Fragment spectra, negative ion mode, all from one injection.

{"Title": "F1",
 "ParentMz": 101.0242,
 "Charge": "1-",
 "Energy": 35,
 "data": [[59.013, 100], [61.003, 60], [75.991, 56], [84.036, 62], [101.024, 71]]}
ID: Ion formula probably C4H5O3-. Much of the strong signal is not assigned to this ion. RT = 15.6 min

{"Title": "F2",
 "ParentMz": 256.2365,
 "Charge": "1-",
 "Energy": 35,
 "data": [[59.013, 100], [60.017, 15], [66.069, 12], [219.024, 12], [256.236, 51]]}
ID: Composition C16H31O2-; not identified further. What was isolated is the M+1 isotope of that ion. RT = 15.6 min

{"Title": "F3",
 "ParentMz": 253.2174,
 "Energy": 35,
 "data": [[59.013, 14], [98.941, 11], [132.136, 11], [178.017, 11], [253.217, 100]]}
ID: Ion formula probably C16H29O2-. RT = 15.6 min

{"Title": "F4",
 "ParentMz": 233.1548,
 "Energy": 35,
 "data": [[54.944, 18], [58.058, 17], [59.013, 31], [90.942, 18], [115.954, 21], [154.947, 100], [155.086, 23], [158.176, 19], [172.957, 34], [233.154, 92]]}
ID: Ion formula probably C15H21O2-. This scan alone may not settle the call. Much of the strong signal is not assigned to this ion. RT = 15.6 min

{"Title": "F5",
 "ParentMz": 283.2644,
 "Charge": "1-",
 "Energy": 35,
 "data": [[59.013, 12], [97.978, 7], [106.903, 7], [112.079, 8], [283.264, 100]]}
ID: Composition C18H35O2-; not identified further. RT = 15.5 min

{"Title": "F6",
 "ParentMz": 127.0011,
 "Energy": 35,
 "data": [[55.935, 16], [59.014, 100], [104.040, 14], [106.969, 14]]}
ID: Likely formula C3H6O4 ([M+Na-2H]-, ion C3H4NaO4-). This ion alone may not settle the call. RT = 15.6 min.
Peaks:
- 59.014 = C2H3O2-

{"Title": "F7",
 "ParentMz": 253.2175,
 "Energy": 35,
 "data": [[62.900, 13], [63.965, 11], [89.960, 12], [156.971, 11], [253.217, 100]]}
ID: Ion formula probably C16H29O2-. RT = 15.7 min

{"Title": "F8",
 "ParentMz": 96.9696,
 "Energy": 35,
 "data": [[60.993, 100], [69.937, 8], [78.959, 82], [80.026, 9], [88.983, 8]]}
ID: Likely formula CH3ClO3 ([M-H]-, ion CH2ClO3-). This scan alone may not settle the call. RT = 15.6 min.
Candidates, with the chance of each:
- chloromethanetriol, OC(O)(O)Cl as [M-H]-, p=0.23
- Carbonic acid, O=C(O)O as [M+Cl]-, p=0.06
- something else, p=0.71
Peaks:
- 60.993 = CHO3-
- 78.959 = CClO2-

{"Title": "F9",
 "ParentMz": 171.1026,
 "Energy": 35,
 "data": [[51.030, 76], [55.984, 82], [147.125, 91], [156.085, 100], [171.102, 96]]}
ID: Ion formula probably C9H15O3-. Much of the strong signal is not assigned to this ion. RT = 15.6 min

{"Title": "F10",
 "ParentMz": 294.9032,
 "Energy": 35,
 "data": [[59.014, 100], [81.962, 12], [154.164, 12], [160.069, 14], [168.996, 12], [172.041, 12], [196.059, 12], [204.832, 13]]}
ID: Reads as salt cluster ion (C4H6O8ClK2-). This scan alone may not settle the call. RT = 15.7 min

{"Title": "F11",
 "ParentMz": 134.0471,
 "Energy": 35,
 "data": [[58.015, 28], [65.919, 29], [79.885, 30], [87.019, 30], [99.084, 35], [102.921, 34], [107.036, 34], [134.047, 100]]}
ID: Ion formula probably C5H4N5-. Much of the strong signal is not assigned to this ion. RT = 15.6 min

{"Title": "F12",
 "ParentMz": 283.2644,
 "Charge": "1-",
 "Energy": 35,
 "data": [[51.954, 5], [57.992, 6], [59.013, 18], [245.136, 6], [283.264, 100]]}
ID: Likely formula C18H36O2 ([M-H]-, ion C18H35O2-). RT = 15.6 min

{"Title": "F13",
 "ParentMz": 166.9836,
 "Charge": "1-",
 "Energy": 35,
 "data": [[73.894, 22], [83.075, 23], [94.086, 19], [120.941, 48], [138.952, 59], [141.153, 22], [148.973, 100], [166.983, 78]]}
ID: Likely inorganic or metal-containing ion. This scan alone may not settle the call. RT = 15.6 min

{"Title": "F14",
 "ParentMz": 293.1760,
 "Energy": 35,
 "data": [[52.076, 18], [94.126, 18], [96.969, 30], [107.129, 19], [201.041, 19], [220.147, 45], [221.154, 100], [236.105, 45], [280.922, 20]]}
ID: Composition C17H25O4-; not identified further. This scan alone may not settle the call. RT = 15.6 min.
Peaks:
- 220.147 = C14H20O2-•
- 221.154 = C14H21O2-
- 236.105 = C13H16O4-•

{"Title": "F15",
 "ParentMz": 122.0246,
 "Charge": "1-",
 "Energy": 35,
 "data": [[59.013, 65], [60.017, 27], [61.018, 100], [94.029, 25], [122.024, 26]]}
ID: Likely formula C6H5NO2 ([M-H]-, ion C6H4NO2-). RT = 15.7 min

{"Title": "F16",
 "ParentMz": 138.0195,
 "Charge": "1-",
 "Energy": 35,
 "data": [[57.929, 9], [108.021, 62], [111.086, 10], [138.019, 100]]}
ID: Likely formula C6H5NO3 ([M-H]-, ion C6H4NO3-). RT = 15.6 min

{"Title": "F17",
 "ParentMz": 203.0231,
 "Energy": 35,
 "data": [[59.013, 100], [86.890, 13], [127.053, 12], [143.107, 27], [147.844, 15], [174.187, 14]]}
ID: Ranked ion formulas (unconfirmed): C4H11O7S- (score 0.13, explains 34%). RT = 15.6 min

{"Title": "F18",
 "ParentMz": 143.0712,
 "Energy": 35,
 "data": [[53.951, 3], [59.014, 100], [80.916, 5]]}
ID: Likely formula C7H12O3 ([M-H]-, ion C7H11O3-). The spectrum may be mixed. RT = 15.6 min.
Peaks:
- 59.014 = C2H3O2-

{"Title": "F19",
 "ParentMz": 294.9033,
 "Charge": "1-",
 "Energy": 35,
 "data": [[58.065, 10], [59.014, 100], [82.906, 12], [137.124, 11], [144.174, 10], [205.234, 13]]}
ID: Reads as salt cluster ion (C4H6O8ClK2-). This scan alone may not settle the call. RT = 15.6 min

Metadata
Sample origin: Vibrio cholerae
MS platform: Thermo Fusion Orbitrap
Study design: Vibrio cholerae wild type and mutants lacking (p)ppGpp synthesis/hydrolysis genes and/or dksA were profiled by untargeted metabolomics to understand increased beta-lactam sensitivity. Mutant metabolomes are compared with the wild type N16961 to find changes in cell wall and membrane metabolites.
Method: hilic neg
Strain: N16961 background
Material: bacterial cells
Sample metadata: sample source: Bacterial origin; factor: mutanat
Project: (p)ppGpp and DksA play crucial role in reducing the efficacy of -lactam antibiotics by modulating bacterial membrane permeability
